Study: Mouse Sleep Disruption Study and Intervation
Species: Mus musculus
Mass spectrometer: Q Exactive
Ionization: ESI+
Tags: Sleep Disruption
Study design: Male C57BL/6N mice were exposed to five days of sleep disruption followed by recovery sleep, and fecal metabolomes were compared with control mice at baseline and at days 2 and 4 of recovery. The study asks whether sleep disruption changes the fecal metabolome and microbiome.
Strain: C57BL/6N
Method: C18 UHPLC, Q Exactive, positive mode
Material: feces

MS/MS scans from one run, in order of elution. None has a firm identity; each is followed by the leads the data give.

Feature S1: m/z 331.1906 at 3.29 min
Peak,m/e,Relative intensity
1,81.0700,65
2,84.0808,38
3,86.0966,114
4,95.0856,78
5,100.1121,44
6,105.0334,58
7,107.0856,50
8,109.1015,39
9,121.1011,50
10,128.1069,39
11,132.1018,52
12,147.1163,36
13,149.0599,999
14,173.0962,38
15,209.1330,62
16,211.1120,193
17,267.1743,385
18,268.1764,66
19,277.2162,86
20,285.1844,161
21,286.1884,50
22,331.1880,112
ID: Neutral losses: CH2O2 to 285.1844, CH2O2 + H2O to 267.1743. Fragments with one fitting formula: 121.1011 C9H13+, 107.0856 C8H11+, 95.0856 C7H11+, 86.0966 C5H12N+, 81.0700 C6H9+.

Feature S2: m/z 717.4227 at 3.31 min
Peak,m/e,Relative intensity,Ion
1,70.0655,589,C4H8N+
2,72.0812,78,C4H10N+
3,86.0966,999,C5H12N+
4,87.0997,35,
5,120.0809,154,
6,136.0760,38,
7,183.1495,56,C10H19N2O+
8,188.1431,31,
9,199.1807,324,C11H23N2O+
10,227.1759,165,C12H23N2O2+
11,229.1185,34,
12,229.1549,767,C11H21N2O3+
13,230.1582,74,
14,235.1080,51,C12H15N2O3+
15,342.2027,272,C16H28N3O5+
16,343.2046,47,
17,376.2277,39,
18,461.2765,52,
ID: Likely formula C36H56N6O9 ([M+H]+, ion C36H57N6O9+). Estimated probability 0.80.

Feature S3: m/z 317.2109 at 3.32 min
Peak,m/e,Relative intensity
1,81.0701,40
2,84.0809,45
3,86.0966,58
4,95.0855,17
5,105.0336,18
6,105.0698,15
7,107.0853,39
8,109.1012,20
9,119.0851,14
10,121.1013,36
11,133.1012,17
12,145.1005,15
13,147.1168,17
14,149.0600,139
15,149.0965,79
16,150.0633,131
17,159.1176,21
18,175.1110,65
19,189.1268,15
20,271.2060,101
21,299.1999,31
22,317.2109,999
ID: Neutral losses: H2O to 299.1999, CH2O2 to 271.2060. Fragments with one fitting formula: 159.1176 C12H15+, 149.0965 C10H13O+, 147.1168 C11H15+, 145.1005 C11H13+, 133.1012 C10H13+, 121.1013 C9H13+, 119.0851 C9H11+, 109.1012 C8H13+, 107.0853 C8H11+, 105.0698 C8H9+, 95.0855 C7H11+, 86.0966 C5H12N+, 84.0809 C5H10N+, 81.0701 C6H9+. Possible markers: 86.0966 (leucine or isoleucine immonium), 84.0809 (lysine or pipecolate immonium).

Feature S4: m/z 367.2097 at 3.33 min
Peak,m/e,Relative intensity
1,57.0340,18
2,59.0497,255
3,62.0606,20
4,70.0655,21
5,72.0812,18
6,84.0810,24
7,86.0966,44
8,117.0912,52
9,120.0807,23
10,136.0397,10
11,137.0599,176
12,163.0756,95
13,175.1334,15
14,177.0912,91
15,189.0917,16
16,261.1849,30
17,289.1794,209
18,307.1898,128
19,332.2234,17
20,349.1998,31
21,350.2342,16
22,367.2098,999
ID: Neutral losses: H2O to 349.1998, C2H4O2 to 307.1898. Fragments with one fitting formula: 117.0912 C6H13O2+, 86.0966 C5H12N+, 84.0810 C5H10N+, 72.0812 C4H10N+, 70.0655 C4H8N+, 62.0606 C2H8NO+, 59.0497 C3H7O+, 57.0340 C3H5O+. Possible markers: 86.0966 (leucine or isoleucine immonium).

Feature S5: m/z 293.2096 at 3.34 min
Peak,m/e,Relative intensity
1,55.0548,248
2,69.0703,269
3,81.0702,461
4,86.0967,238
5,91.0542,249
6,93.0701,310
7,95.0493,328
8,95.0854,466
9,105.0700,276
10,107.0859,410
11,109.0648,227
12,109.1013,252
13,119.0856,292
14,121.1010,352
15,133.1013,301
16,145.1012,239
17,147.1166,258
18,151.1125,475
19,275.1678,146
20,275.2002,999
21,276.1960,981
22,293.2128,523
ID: Neutral losses: H2O to 275.2002. Fragments with one fitting formula: 147.1166 C11H15+, 145.1012 C11H13+, 133.1013 C10H13+, 121.1010 C9H13+, 119.0856 C9H11+, 109.1013 C8H13+, 107.0859 C8H11+, 105.0700 C8H9+, 95.0854 C7H11+, 93.0701 C7H9+, 91.0542 C7H7+, 86.0967 C5H12N+, 81.0702 C6H9+, 69.0703 C5H9+, 55.0548 C4H7+. Possible markers: 91.0542 (benzyl or tropylium), 86.0967 (leucine or isoleucine immonium).

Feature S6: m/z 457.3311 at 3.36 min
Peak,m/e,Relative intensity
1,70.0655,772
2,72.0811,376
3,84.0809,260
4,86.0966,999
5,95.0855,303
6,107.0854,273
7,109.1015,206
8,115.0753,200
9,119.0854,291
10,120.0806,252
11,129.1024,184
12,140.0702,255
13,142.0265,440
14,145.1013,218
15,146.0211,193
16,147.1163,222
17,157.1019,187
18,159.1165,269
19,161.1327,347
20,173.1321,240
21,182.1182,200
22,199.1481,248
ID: Fragments with one fitting formula: 173.1321 C13H17+, 161.1327 C12H17+, 159.1165 C12H15+, 157.1019 C12H13+, 147.1163 C11H15+, 145.1013 C11H13+, 119.0854 C9H11+, 109.1015 C8H13+, 107.0854 C8H11+, 95.0855 C7H11+, 86.0966 C5H12N+, 84.0809 C5H10N+, 72.0811 C4H10N+, 70.0655 C4H8N+. Possible markers: 86.0966 (leucine or isoleucine immonium), 84.0809 (lysine or pipecolate immonium), 70.0655 (proline immonium).

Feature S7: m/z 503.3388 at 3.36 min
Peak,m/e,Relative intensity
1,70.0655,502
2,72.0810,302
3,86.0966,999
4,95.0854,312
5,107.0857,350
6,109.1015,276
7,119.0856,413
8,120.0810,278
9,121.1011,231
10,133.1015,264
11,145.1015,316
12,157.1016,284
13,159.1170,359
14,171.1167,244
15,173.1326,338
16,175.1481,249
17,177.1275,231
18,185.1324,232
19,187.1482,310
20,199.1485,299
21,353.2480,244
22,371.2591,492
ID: Fragments with one fitting formula: 173.1326 C13H17+, 171.1167 C13H15+, 159.1170 C12H15+, 157.1016 C12H13+, 145.1015 C11H13+, 133.1015 C10H13+, 121.1011 C9H13+, 119.0856 C9H11+, 109.1015 C8H13+, 107.0857 C8H11+, 95.0854 C7H11+, 86.0966 C5H12N+, 72.0810 C4H10N+, 70.0655 C4H8N+. Possible markers: 86.0966 (leucine or isoleucine immonium), 70.0655 (proline immonium).

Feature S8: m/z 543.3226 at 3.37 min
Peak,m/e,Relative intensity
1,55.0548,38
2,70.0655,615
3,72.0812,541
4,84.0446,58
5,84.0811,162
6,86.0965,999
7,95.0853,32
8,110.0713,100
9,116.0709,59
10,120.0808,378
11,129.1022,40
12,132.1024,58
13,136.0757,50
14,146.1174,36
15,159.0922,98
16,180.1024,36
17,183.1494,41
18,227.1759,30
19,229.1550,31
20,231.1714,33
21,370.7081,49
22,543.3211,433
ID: Fragments with one fitting formula: 159.0922 C10H11N2+, 132.1024 C6H14NO2+, 116.0709 C5H10NO2+, 86.0965 C5H12N+, 84.0811 C5H10N+, 84.0446 C4H6NO+, 72.0812 C4H10N+, 70.0655 C4H8N+. Possible markers: 86.0965 (leucine or isoleucine immonium), 84.0811 (lysine or pipecolate immonium), 70.0655 (proline immonium). Tentative formulas, best first: C34H43N2O4+, score 0.09.

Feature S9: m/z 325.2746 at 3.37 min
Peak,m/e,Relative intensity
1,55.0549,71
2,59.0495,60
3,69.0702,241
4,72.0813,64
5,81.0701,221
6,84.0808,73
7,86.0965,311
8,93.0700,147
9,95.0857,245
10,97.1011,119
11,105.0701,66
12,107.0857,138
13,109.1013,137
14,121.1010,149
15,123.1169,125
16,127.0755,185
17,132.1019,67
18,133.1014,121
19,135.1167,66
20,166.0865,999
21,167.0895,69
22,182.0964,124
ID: Fragments with one fitting formula: 135.1167 C10H15+, 123.1169 C9H15+, 121.1010 C9H13+, 109.1013 C8H13+, 107.0857 C8H11+, 105.0701 C8H9+, 97.1011 C7H13+, 95.0857 C7H11+, 93.0700 C7H9+, 86.0965 C5H12N+, 84.0808 C5H10N+, 81.0701 C6H9+, 72.0813 C4H10N+, 69.0702 C5H9+, 59.0495 C3H7O+, 55.0549 C4H7+. Possible markers: 86.0965 (leucine or isoleucine immonium).

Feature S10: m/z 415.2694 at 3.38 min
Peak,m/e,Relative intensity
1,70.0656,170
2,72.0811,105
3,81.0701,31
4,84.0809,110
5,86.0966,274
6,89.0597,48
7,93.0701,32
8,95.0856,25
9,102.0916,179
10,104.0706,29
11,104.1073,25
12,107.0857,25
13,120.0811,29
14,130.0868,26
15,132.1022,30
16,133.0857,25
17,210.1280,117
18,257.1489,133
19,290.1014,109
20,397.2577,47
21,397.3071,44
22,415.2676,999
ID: Neutral losses: H2O to 397.2577. Fragments with one fitting formula: 132.1022 C6H14NO2+, 107.0857 C8H11+, 104.1073 C5H14NO+, 104.0706 C4H10NO2+, 102.0916 C5H12NO+, 95.0856 C7H11+, 93.0701 C7H9+, 89.0597 C4H9O2+, 86.0966 C5H12N+, 84.0809 C5H10N+, 81.0701 C6H9+, 72.0811 C4H10N+, 70.0656 C4H8N+. Possible markers: 89.0597 (polyethylene glycol unit), 86.0966 (leucine or isoleucine immonium), 84.0809 (lysine or pipecolate immonium). Tentative formulas, best first: C23H35N4O3+, score 0.11.

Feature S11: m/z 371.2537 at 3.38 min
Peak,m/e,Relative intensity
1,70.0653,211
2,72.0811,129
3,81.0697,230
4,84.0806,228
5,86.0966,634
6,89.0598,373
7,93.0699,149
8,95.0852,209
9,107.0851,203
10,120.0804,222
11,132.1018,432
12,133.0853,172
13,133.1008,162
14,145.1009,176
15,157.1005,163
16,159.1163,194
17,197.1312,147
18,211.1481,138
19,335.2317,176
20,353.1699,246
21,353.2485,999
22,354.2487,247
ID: Neutral losses: 2 H2O to 335.2317. Fragments with one fitting formula: 159.1163 C12H15+, 157.1005 C12H13+, 145.1009 C11H13+, 133.1008 C10H13+, 107.0851 C8H11+, 95.0852 C7H11+, 93.0699 C7H9+, 89.0598 C4H9O2+, 86.0966 C5H12N+, 84.0806 C5H10N+, 81.0697 C6H9+, 72.0811 C4H10N+, 70.0653 C4H8N+. Possible markers: 89.0598 (polyethylene glycol unit), 86.0966 (leucine or isoleucine immonium), 84.0806 (lysine or pipecolate immonium).

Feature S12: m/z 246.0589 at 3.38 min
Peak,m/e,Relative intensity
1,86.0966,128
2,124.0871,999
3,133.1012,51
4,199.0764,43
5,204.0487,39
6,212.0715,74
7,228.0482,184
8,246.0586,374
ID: Likely formula C13H11NO2S ([M+H]+, ion C13H12NO2S+).

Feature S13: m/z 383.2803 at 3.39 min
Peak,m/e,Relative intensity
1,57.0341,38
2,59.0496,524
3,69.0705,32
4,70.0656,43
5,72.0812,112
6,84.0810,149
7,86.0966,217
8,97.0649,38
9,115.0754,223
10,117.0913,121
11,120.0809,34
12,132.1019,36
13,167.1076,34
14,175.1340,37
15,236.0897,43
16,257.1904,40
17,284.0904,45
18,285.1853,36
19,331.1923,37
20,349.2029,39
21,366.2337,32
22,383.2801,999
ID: Fragments with one fitting formula: 167.1076 C10H15O2+, 117.0913 C6H13O2+, 86.0966 C5H12N+, 84.0810 C5H10N+, 72.0812 C4H10N+, 70.0656 C4H8N+, 69.0705 C5H9+, 59.0496 C3H7O+, 57.0341 C3H5O+. Possible markers: 86.0966 (leucine or isoleucine immonium), 84.0810 (lysine or pipecolate immonium).

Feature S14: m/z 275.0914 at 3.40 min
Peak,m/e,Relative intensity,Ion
1,67.0545,32,
2,81.0702,39,
3,93.0698,38,
4,95.0856,34,
5,119.0856,37,
6,121.0649,491,C8H9O+
7,122.0680,37,
8,133.1009,35,
9,135.0441,53,C8H7O2+
10,147.1169,34,
11,149.0599,999,C9H9O2+
12,150.0628,81,
13,153.0552,45,C8H9O3+
14,163.0391,140,C9H7O3+
15,181.0497,84,C9H9O4+ (C6H6O lost)
16,212.1655,56,
17,229.0859,147,C14H13O3+ (CH2O2 lost)
18,244.0429,50,
19,257.0811,117,C15H13O4+ (H2O lost)
20,275.0895,119,precursor
ID: Tentatively 5'-Hydroxy-O-desmethylangolensin, CC(C(=O)c1cc(O)c(O)cc1O)c1ccc(O)cc1 or a related isomer (C15H14O5, [M+H]+). Estimated probability 0.51.
Chance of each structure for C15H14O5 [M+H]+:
6'-Hydroxy-O-desmethylangolensin, CC(C(=O)c1c(O)cc(O)cc1O)c1ccc(O)cc1 (0.27)
3'-Hydroxy-O-desmethylangolensin, CC(C(=O)c1ccc(O)c(O)c1O)c1ccc(O)cc1 (0.17)
5'-Hydroxy-O-desmethylangolensin, CC(C(=O)c1cc(O)c(O)cc1O)c1ccc(O)cc1 (0.14)
2,5-dihydroxy-4-[1-(4-hydroxyphenyl)ethyl]benzoic acid, CC(c1ccc(O)cc1)c1cc(O)c(C(=O)O)cc1O (0.04)
other (0.38)

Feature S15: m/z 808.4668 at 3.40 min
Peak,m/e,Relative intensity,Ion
1,70.0655,649,C4H8N+
2,71.0689,37,
3,72.0811,520,C4H10N+
4,84.0446,75,C4H6NO+
5,84.0810,107,C5H10N+
6,86.0966,999,C5H12N+
7,87.0998,36,
8,104.0531,35,
9,110.0714,72,C5H8N3+
10,120.0809,373,
11,129.1022,38,
12,136.0757,86,C8H10NO+
13,159.0918,116,C10H11N2+
14,171.1492,123,C9H19N2O+
15,183.1498,45,C10H19N2O+
16,199.1440,74,C10H19N2O2+
17,201.1238,43,C9H17N2O3+
18,211.1442,37,
19,215.1392,203,C10H19N2O3+
20,219.1497,145,C13H19N2O+
21,247.1442,96,C14H19N2O2+
22,263.1402,42,C14H19N2O3+
ID: Tentative composition C42H62N7O9+. Estimated probability 0.59.
